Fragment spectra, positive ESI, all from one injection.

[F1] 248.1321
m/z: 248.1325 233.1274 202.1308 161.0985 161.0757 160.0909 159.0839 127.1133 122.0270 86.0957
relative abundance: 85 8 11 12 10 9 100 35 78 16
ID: Likely formula C11H21NO3S ([M+H]+, ion C11H22NO3S+). Likely class: Carboxylic acids and derivatives. (p = 0.79). Eluted at 4.2 min.
Assigned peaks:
248.1325 C11H22NO3S+ precursor
159.0839 C8H15OS+
127.1133 C8H15O+
122.0270 C3H8NO2S+

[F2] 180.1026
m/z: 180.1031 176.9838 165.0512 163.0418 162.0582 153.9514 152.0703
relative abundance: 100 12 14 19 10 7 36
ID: Tentative composition C10H14NO2+. Eluted at 5.8 min.

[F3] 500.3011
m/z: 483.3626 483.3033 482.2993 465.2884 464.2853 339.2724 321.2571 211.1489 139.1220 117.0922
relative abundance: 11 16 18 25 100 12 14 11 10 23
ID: Tentative composition C29H42NO6+. Eluted at 6.2 min.

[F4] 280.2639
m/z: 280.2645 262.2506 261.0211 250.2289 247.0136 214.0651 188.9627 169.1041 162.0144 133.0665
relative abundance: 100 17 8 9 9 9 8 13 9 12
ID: Tentative composition C18H34NO+. Eluted at 7.1 min.

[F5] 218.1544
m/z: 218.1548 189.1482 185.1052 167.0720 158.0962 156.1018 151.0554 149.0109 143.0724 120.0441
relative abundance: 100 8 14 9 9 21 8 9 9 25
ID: Tentative composition C14H20NO+. Eluted at 7.0 min.

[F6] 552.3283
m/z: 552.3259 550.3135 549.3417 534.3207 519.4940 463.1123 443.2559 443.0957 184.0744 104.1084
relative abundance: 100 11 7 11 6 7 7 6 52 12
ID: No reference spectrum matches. No confident formula. Neutral losses: H2O to 534.3207. Low-mass fragments fit 104.1084 C5H14NO+. Eluted at 6.1 min.

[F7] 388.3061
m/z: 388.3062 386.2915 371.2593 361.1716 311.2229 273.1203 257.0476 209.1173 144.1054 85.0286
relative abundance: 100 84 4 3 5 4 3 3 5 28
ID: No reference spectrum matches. Ranked ion formulas (unconfirmed): C21H42NO5+ (score 0.70, explains 48%). Assuming C21H42NO5+: peaks explained: 311.2229 C18H31O4+, 85.0286 C4H5O2+. Eluted at 6.5 min.

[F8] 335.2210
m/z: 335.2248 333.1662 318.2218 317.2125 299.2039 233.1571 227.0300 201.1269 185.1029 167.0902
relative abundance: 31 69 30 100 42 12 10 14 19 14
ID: Tentative composition C18H32NaO4+. This ion alone may not settle the call. Eluted at 6.7 min.

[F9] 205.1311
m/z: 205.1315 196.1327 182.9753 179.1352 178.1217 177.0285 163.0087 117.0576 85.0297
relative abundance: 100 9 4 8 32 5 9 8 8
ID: Ion formula C10H18N2NaO+; adduct and structure open. This ion alone may not settle the call. Eluted at 4.5 min.

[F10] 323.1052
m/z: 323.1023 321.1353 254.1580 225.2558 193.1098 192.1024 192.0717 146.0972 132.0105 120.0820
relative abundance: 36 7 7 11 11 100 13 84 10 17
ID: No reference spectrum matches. No confident formula. Low-mass fragments fit 146.0972 C10H12N+, 120.0820 C8H10N+. Eluted at 3.5 min.

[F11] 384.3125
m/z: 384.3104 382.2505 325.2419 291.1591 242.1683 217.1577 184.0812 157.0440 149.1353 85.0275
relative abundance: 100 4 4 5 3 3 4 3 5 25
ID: Tentative composition C22H42NO4+. A better scan would help confirm this. Eluted at 7.7 min.

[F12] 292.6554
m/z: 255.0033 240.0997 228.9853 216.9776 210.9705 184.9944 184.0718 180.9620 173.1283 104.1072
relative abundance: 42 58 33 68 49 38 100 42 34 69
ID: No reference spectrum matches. No confident formula. Eluted at 8.3 min.

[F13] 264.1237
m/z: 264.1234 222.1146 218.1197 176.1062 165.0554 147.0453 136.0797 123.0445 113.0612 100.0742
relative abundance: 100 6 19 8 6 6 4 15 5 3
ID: Tentative composition C14H18NO4+. A better scan would help confirm this. (p = 0.88). Eluted at 4.4 min.
Assigned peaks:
264.1234 C14H18NO4+ precursor
222.1146 C12H16NO3+
218.1197 C13H16NO2+
165.0554 C9H9O3+
147.0453 C9H7O2+
123.0445 C7H7O2+
113.0612 C6H9O2+

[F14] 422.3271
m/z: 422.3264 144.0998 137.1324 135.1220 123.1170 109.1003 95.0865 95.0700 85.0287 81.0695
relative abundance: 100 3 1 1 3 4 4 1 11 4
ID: Ion formula C25H44NO4+; adduct and structure open. A better scan would help confirm this. (p = 0.94). Eluted at 7.9 min.
Assigned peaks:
422.3264 C25H44NO4+ precursor
137.1324 C10H17+
123.1170 C9H15+
95.0865 C7H11+
85.0287 C4H5O2+
81.0695 C6H9+

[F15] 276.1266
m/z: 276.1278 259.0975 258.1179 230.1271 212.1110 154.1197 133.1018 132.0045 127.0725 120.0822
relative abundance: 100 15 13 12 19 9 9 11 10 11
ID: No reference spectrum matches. No confident formula. Neutral losses: CH2O2 + H2O to 212.1110. Low-mass fragments fit 133.1018 C10H13+, 120.0822 C8H10N+. Eluted at 4.0 min.

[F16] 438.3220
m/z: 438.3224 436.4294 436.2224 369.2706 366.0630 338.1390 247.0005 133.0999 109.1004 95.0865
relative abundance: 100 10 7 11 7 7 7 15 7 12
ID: Tentative composition C25H44NO5+. Eluted at 7.4 min.

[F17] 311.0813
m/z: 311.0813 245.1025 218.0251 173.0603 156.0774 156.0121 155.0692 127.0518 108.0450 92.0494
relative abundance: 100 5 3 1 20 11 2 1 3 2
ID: Likely Sulfadimethoxine, COc1cc(NS(=O)(=O)c2ccc(N)cc2)nc(OC)n1 (C12H14N4O4S, [M+H]+). Likely class: Benzene and substituted derivatives. (p = 0.79). Eluted at 4.8 min.
Possible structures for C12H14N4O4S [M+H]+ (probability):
Sulfadimethoxine, COc1cc(NS(=O)(=O)c2ccc(N)cc2)nc(OC)n1, p=79%
sulphamoprine, COc1cc(OC)nc(NS(=O)(=O)c2ccc(N)cc2)n1, p=9%
Sulfadoxine, COc1ncnc(NS(=O)(=O)c2ccc(N)cc2)c1OC, p=5%
other, p=7%
Assigned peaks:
311.0813 C12H15N4O4S+ precursor
218.0251 C6H8N3O4S+
156.0774 C6H10N3O2+
156.0121 C6H6NO2S+
108.0450 C6H6NO+
92.0494 C6H6N+

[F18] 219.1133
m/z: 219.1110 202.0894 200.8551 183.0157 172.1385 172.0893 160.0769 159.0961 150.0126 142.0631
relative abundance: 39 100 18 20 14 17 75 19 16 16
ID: Ion formula C12H15N2O2+; adduct and structure open. Eluted at 3.6 min.

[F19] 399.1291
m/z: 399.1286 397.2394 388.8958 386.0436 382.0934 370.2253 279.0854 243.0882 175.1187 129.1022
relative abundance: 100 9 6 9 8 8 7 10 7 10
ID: Ion formula C17H20N4NaO6+; adduct and structure open. This ion alone may not settle the call. Eluted at 3.6 min.

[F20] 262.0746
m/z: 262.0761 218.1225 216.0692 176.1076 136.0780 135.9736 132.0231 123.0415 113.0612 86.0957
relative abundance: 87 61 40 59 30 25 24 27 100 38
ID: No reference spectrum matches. No confident formula. Neutral losses: CH2O2 to 216.0692. Eluted at 4.3 min.

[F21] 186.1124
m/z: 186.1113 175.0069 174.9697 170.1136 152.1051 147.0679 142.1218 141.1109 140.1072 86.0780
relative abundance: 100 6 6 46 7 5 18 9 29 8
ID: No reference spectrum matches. No confident formula. Neutral losses: CO2 to 142.1218, CH2O2 to 140.1072. Eluted at 3.7 min.

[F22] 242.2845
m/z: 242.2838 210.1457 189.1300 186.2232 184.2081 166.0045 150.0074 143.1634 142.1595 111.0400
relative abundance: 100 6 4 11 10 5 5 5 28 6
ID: Ion formula C16H36N+; adduct and structure open. Eluted at 5.9 min.

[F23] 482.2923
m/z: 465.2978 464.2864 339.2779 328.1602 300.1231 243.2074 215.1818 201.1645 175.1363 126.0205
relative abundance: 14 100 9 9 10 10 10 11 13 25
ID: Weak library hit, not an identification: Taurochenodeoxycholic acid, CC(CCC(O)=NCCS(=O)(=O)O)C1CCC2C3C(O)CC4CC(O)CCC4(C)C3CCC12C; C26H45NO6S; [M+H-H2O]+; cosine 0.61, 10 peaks. No confident formula. Eluted at 6.2 min.

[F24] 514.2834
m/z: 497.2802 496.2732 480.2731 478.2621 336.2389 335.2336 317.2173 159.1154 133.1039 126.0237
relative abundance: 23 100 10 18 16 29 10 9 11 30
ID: Tentative composition C26H44NO7S+. (p = 0.62). Eluted at 5.3 min.
Possible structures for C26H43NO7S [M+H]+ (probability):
7-oxo-taurodeoxycholate, CC(CCC(=O)NCCS(=O)(=O)O)C1CCC2C3C(=O)CC4CC(O)CCC4(C)C3CC(O)C12C, p=22%
other, p=78%
Assigned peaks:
497.2802 C26H43NO6S+•
496.2732 C26H42NO6S+
478.2621 C26H40NO5S+
317.2173 C17H33O3S+

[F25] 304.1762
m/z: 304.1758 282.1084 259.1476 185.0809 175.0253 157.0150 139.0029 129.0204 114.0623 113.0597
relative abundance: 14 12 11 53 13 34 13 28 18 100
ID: Tentative composition C14H26NO6+. (p = 0.55). Eluted at 6.3 min.
Assigned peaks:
304.1758 C14H26NO6+ precursor
185.0809 C9H13O4+
175.0253 C6H7O6+
113.0597 C6H9O2+

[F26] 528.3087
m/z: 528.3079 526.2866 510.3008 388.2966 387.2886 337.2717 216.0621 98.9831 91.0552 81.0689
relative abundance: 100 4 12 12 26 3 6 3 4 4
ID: Ion formula C27H47NO7P+; adduct and structure open. A better scan would help confirm this. Eluted at 8.1 min.

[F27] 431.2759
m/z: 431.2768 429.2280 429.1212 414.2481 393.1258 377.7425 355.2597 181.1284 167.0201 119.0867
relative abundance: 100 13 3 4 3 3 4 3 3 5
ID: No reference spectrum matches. No confident formula. Low-mass fragments fit 119.0867 C9H11+. Eluted at 6.5 min.

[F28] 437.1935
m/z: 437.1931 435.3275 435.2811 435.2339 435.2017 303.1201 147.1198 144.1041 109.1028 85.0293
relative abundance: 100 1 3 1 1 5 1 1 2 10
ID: Tentative composition C24H30NaO6+. A better scan would help confirm this. (p = 0.77). Eluted at 7.5 min.
Possible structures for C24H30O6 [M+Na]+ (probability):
COc1c(O)cc2oc3cc(O)c(CCC(C)C)c(O)c3c(=O)c2c1CCC(C)C, p=18%
other, p=82%
Assigned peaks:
437.1931 C24H30NaO6+ precursor
303.1201 C15H20NaO5+
85.0293 C4H5O2+

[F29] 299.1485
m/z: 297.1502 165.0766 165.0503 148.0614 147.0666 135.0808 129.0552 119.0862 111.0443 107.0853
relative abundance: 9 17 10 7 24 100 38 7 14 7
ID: Tentative composition C15H23O6+. A better scan would help confirm this. (p = 0.68). Eluted at 4.3 min.
Possible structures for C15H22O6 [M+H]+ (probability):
Cc1ccc(C2OCC(O)C(C(O)C(O)CO)O2)cc1C, p=11%
Cc1ccc(C2OC(CO)C(O)C(C(O)CO)O2)cc1C, p=5%
Cc1ccc(C2OCC(O)C(C(O)C(O)CO)O2)c(C)c1, p=4%
other, p=80%
Assigned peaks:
165.0766 C6H13O5+
147.0666 C6H11O4+
135.0808 C9H11O+
129.0552 C6H9O3+
119.0862 C9H11+
111.0443 C6H7O2+
107.0853 C8H11+

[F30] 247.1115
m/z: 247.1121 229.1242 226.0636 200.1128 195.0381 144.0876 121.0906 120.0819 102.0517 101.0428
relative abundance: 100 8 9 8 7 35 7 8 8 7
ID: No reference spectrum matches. No confident formula. Eluted at 3.7 min.

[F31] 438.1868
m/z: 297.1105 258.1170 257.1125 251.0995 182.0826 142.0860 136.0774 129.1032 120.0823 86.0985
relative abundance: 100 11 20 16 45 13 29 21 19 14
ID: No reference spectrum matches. No confident formula. Low-mass fragments fit 129.1032 C6H13N2O+. Eluted at 3.8 min.

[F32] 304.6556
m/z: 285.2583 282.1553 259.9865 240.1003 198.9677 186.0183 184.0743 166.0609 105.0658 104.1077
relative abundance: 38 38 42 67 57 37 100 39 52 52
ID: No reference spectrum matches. No confident formula. Low-mass fragments fit 104.1077 C5H14NO+. Eluted at 8.2 min.

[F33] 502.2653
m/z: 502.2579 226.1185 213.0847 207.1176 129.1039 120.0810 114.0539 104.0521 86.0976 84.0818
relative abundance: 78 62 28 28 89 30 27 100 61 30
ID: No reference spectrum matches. No confident formula. Low-mass fragments fit 120.0810 C8H10N+, 86.0976 C5H12N+, 84.0818 C5H10N+. Eluted at 4.2 min.

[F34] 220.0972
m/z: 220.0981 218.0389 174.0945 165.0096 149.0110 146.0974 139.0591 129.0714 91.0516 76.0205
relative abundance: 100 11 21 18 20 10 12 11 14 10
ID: Tentative composition C12H14NO3+. Eluted at 4.1 min.

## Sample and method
Acquired on: maXis
Study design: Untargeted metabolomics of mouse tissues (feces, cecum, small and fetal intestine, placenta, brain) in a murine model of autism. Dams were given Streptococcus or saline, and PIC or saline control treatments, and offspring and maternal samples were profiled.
Sample: run type: pooled QC
Dataset: CalTech murine model autism study
Accession: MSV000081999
